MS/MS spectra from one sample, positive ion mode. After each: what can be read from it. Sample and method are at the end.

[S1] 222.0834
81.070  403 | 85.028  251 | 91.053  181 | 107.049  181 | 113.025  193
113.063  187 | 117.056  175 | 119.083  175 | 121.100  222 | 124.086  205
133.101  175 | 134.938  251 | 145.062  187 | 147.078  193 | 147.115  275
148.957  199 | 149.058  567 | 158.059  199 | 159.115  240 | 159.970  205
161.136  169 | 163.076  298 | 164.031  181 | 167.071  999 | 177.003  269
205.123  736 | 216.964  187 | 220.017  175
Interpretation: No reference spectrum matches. Formula: undetermined. RT 119 s.

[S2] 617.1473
325.072  119 | 326.070  51 | 337.071  71 | 355.077  47 "C17H16NaO7+" | 361.075  54
379.081  59 | 387.048  58 | 399.037  70 | 429.046  99 "C20H13O11+" | 439.102  71
441.052  65 | 447.063  60 | 457.113  78 | 459.054  49 | 471.069  52
479.091  78 "C23H20NaO10+" | 497.106  92 | 509.105  52 | 527.120  75 "C26H23O12+ (CH7NaO3 lost)" | 543.084  58
577.156  50 | 581.130  157 | 595.167  125 | 599.140  225 "C27H28NaO14+ (H2O lost)" | 600.144  85
614.141  235 | 614.648  82 | 617.148  999 "precursor"
Interpretation: Ion formula probably C27H30NaO15+. This scan alone may not settle the call. (p = 0.90). RT 118 s.
Chance of each structure for C27H30O15 [M+Na]+: Vicenin 2, O=c1cc(-c2ccc(O)cc2)oc2c(C3OC(CO)C(O)C(O)C3O)c(O)c(C3OC(CO)C(O)C(O)C3O)c(O)c12 (27%); O=c1c(-c2ccc(O)cc2)coc2c(C3OC(CO)C(O)C(O)C3O)c(O)c(C3OC(CO)C(O)C(O)C3O)c(O)c12 (4%); other (69%)

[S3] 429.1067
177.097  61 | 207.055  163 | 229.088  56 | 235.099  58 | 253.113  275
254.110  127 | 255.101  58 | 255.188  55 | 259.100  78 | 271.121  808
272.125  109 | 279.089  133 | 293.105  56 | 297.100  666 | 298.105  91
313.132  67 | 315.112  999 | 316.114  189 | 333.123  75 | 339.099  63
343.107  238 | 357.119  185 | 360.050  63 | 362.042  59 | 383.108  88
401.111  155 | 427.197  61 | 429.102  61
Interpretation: Ion formula probably C18H21O12+. Another ion of the same compound would help confirm this. Much of the strong signal is not assigned to this ion. RT 121 s.

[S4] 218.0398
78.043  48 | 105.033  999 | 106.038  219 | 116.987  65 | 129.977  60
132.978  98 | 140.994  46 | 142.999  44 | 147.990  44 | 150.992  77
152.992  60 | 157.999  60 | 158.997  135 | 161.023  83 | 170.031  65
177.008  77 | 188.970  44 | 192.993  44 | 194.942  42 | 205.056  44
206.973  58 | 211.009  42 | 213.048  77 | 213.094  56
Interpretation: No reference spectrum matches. Ranked ion formulas (unconfirmed): C6H8N3O6+ (52% of fragment height). RT 105 s.

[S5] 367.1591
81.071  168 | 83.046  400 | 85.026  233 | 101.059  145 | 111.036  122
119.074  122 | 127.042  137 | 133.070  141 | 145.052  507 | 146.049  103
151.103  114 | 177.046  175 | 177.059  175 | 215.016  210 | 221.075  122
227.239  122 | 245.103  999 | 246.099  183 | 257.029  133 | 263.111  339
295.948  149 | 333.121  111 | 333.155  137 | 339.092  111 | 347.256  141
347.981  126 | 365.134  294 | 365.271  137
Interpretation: Ion formula probably C15H27O10+. This scan alone may not settle the call. Much of the strong signal is not assigned to this ion. RT 112 s.

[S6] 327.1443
81.070  131 "C6H9+" | 85.065  50 "C5H9O+" | 93.070  48 "C7H9+" | 95.085  59 "C7H11+" | 105.069  79 "C8H9+"
107.087  80 | 113.022  90 "C5H5O3+" | 119.085  84 "C9H11+" | 123.117  195 "C9H15+" | 139.076  59 "C8H11O2+"
149.059  519 "C9H9O2+" | 149.132  50 "C11H17+" | 159.115  272 | 165.090  91 "C10H13O2+" | 167.040  68
167.070  500 "C9H11O3+" | 177.056  66 "C10H9O3+" | 177.126  114 "C12H17O+" | 178.059  56 | 195.139  94 "C12H19O2+"
205.121  519 "C13H17O2+" | 206.129  268 | 223.133  999 "C13H19O3+" | 224.138  84 | 271.095  83
309.142  133 | 310.133  72 | 318.074  76
Interpretation: Ion formula probably C16H23O7+. (p = 0.74). RT 120 s.

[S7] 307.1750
86.035  60 | 109.029  60 "C6H5O2+" | 114.106  49 | 117.033  49 "C8H5O+" | 127.036  128
128.038  58 | 130.894  70 | 145.036  107 | 147.042  51 | 149.059  60 "C9H9O2+"
175.045  47 | 177.054  659 "C10H9O3+" | 189.058  56 | 189.166  49 | 193.063  56
202.126  62 | 213.057  77 | 213.129  47 | 219.018  49 | 247.908  47
248.103  47 "C12H14N3O3+ (C3H9N lost)" | 252.059  51 | 276.911  49 | 284.935  66 | 290.152  184
294.079  70 | 299.114  49 | 307.174  999 "precursor"
Interpretation: Likely formula C15H22N4O3 ([M+H]+, ion C15H23N4O3+). This scan alone may not settle the call. (p = 0.91). RT 114 s.
Chance of each structure for C15H22N4O3 [M+H]+: Feruloyl agmatine, COc1cc(C=CC(=O)NCCCCNC(=N)N)ccc1O (28%); other (72%)

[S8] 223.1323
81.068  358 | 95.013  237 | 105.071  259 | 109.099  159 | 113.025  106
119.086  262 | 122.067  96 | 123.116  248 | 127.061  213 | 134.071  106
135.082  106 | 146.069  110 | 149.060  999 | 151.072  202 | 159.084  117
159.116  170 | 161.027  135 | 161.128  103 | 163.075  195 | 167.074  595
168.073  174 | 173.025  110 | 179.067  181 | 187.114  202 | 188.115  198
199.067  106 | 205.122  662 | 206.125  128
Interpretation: Composition C13H19O3+; not identified further. This scan alone may not settle the call. RT 120 s.

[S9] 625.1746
220.020  93 | 236.035  96 | 249.062  98 "C9H13O8+" | 313.075  148 "C10H17O11+" | 325.073  106 "C18H13O6+"
337.073  138 "C19H13O6+" | 341.061  116 | 355.082  347 "C19H15O7+" | 365.108  131 "C14H21O11+" | 367.074  146 "C9H19O15+"
367.099  169 "C17H19O9+" | 381.090  121 "C10H21O15+" | 385.095  211 "C13H21O13+" | 422.090  133 | 433.094  123 "C17H21O13+"
439.094  143 | 469.111  126 | 470.111  118 | 487.127  355 | 505.122  108 "C20H25O15+"
529.143  146 | 561.623  93 | 571.141  96 "C28H27O13+ (3 H2O lost)" | 589.156  216 "C28H29O14+ (2 H2O lost)" | 607.164  425 "C28H31O15+ (H2O lost)"
608.175  118 | 622.026  999 | 625.172  790 "precursor"
Interpretation: Composition C28H33O16+; not identified further. (p = 0.93). RT 127 s.

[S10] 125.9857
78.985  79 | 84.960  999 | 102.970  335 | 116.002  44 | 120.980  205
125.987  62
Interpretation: Reads as calcium adduct ion (CaC3H4NO2+). (p = 0.89). RT 106 s.

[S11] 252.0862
115.961  50 | 120.080  525 "C8H10N+" | 146.063  213 | 166.086  75 "C9H12NO2+ (C3H2O3 lost)" | 172.962  50
188.067  59 | 193.070  45 | 206.080  999 "C11H12NO3+ (CH2O2 lost)" | 207.088  124 | 229.078  52
230.084  41 | 231.071  48 | 233.891  56 | 234.076  75 "C12H12NO4+ (H2O lost)" | 234.951  105
236.940  55 | 240.064  52 | 252.084  114 "precursor"
Interpretation: Tentatively n-carboxyacetyl-d-phenylalanine, O=C(O)CC(=O)NC(Cc1ccccc1)C(=O)O (C12H13NO5, [M+H]+). This scan alone may not settle the call. (p = 0.58). RT 128 s.
Chance of each structure for C12H13NO5 [M+H]+: n-carboxyacetyl-d-phenylalanine, O=C(O)CC(=O)NC(Cc1ccccc1)C(=O)O (58%); other (42%)

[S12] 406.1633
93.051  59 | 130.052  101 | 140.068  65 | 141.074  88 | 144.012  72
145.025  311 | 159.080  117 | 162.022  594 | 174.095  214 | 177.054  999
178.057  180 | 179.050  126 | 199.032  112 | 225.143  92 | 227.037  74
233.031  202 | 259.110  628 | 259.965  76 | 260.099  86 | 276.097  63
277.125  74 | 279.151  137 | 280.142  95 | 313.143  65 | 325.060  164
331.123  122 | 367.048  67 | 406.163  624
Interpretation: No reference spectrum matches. Ranked ion formulas (unconfirmed): C16H28N3O7S+ (92% of fragment height). RT 110 s.

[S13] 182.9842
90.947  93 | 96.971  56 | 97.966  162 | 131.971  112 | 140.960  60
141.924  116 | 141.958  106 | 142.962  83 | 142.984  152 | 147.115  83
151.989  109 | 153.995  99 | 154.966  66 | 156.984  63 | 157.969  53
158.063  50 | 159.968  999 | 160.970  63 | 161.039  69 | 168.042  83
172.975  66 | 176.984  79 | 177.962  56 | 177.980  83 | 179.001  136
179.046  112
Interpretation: Reads as inorganic or metal-containing ion. This scan alone may not settle the call. (p = 0.78). RT 115 s.

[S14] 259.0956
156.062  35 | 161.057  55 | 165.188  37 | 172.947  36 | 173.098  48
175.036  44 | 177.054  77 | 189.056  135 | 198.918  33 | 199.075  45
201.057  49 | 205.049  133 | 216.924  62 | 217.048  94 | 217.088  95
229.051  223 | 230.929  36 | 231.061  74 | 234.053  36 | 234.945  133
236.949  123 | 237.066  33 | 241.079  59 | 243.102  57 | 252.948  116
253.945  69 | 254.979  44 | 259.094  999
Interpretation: Ion formula probably C15H15O4+. RT 127 s.

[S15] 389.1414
87.009  27 | 112.077  24 | 125.102  36 | 147.042  24 "C7H8NaO2+" | 152.074  27
163.070  25 | 175.119  25 | 177.054  285 "C10H9O3+" | 178.059  51 | 193.122  68 "C12H17O2+"
196.007  25 | 207.065  28 "C11H11O4+" | 213.048  32 | 226.042  30 | 260.045  31
276.876  26 | 285.101  52 | 285.130  26 "C12H22NaO6+" | 303.106  421 | 304.108  73
308.062  26 | 328.381  25 | 347.355  29 | 369.121  50 | 387.049  40
387.138  62 | 387.197  29 | 389.141  999
Interpretation: Likely formula C15H26O10 ([M+Na]+, ion C15H26NaO10+). This scan alone may not settle the call. (p = 0.76). RT 112 s.

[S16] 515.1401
145.048  69 "C6H9O4+" | 146.031  61 | 161.053  50 | 162.046  53 | 163.159  50
177.058  134 | 189.051  65 | 191.033  81 "C10H7O4+" | 217.049  999 "C12H9O4+" | 218.055  120
219.067  101 "C12H11O4+" | 245.043  67 "C13H9O5+" | 247.059  70 "C13H11O5+" | 275.056  67 "C14H11O6+" | 293.070  310 "C7H17O12+"
295.055  53 | 302.166  69 | 305.065  282 "C15H13O7+" | 310.028  50 | 317.064  62 "C16H13O7+"
335.082  56 "C9H19O13+" | 353.088  380 "C16H17O9+" | 354.068  61 | 360.284  62 | 364.118  58
373.099  50 "C12H21O13+" | 491.810  50 | 513.198  148
Interpretation: Ion formula probably C22H27O14+. This scan alone may not settle the call. (p = 0.87). RT 121 s.

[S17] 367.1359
81.034  11 "C5H5O+" | 81.085  10 | 126.974  10 | 126.999  89 "C3H4NaO4+" | 145.048  10
147.042  43 "C7H8NaO2+" | 169.100  10 "C13H13+" | 177.052  12 "C8H10NaO3+" | 201.024  10 | 204.066  10
207.063  18 "C9H12NaO4+" | 234.831  12 | 263.070  18 | 263.126  233 | 264.125  32
274.035  14 | 282.130  10 | 286.087  14 | 294.054  12 | 305.137  41 "C15H22NaO5+ (CH2O3 lost)"
306.137  19 | 321.114  12 | 327.071  14 | 334.044  15 | 337.071  17
341.766  11 | 365.134  50 | 367.138  999
Interpretation: Ion formula probably C16H24NaO8+. This scan alone may not settle the call. (p = 0.81). RT 120 s.

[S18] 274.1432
98.971  28 | 121.071  34 | 131.074  51 | 132.045  31 "C8H6NO+" | 134.051  32
143.074  27 | 144.081  75 "C10H10N+" | 162.062  28 | 172.076  204 "C11H10NO+" | 173.080  60
190.084  35 | 200.074  38 | 202.086  650 "C12H12NO2+ (C4H8O lost)" | 203.088  78 | 214.084  34
216.101  48 "C13H14NO2+ (C3H6O lost)" | 216.938  28 | 224.114  28 | 225.074  33 | 226.085  65 "C14H12NO2+ (C2H8O lost)"
234.954  200 | 252.963  66 | 256.131  391 "C16H18NO2+ (H2O lost)" | 256.165  34 | 257.141  70
257.968  80 | 262.066  28 | 274.142  999 "precursor"
Interpretation: Likely formula C16H19NO3 ([M+H]+, ion C16H20NO3+). (p = 0.86). RT 123 s.
Chance of each structure: COc1c(CC2OC2(C)C)c(=O)n(C)c2ccccc12 as [M+H]+ (14%); Edulinine, COc1c(CC(O)C(C)(C)O)c(=O)n(C)c2ccccc12 as [M+H-H2O]+ (11%); Orijanone, COc1c(CC(=O)C(C)C)c(=O)n(C)c2ccccc12 as [M+H]+ (11%); COc1c2c(nc3c(C)cccc13)OC(C(C)(C)O)C2 as [M+H]+ (in silico) (6%); other (58%)

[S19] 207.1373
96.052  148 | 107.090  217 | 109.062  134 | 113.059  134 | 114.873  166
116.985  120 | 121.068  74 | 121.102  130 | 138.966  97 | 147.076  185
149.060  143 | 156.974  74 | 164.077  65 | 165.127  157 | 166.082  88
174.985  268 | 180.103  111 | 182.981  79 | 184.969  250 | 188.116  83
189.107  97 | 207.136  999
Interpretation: Ion formula probably C13H19O2+. Much of the strong signal is not assigned to this ion. RT 118 s.

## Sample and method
Sample origin: Citrus sinensis
Acquired on: maXis 4G
Preparation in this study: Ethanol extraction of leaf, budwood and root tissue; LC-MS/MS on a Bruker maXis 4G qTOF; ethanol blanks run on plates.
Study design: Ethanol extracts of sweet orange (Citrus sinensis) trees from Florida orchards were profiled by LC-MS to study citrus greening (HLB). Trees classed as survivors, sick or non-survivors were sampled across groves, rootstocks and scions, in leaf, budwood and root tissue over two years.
Setting: orchard grove
Disease rating: 1.5
Material: Leaf
Strain: Parson Brown scion
Genotype: rootstock Sour Orange
Health: Survivor
Extract: ethanol
Dataset: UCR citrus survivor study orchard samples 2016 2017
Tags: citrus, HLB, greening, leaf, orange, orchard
